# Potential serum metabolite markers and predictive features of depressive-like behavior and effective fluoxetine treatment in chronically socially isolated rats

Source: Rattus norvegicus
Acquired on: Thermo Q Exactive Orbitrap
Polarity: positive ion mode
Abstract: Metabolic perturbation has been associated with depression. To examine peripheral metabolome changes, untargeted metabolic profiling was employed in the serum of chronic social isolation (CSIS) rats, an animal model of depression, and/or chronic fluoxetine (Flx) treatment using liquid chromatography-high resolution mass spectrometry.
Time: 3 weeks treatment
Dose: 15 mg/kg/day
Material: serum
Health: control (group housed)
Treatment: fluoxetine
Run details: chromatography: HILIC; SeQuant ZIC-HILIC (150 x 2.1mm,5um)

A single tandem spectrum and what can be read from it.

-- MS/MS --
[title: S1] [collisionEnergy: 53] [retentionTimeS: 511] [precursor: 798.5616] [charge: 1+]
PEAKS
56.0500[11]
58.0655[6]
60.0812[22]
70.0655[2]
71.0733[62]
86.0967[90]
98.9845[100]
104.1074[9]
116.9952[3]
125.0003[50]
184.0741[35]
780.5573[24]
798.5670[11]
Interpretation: Likely the lipid PC 36:4;O (C44H80NO9P, [M+H]+). Estimated probability 0.87.
Peaks: m/z 798.5670 precursor; m/z 780.5573 C44H79NO8P+ (loss of H2O); m/z 184.0741 C5H15NO4P+; m/z 125.0003 C2H6O4P+; m/z 104.1074 C5H14NO+; m/z 98.9845 H4O4P+; m/z 86.0967 C5H12N+; m/z 60.0812 C3H10N+; m/z 58.0655 C3H8N+; m/z 56.0500 C3H6N+
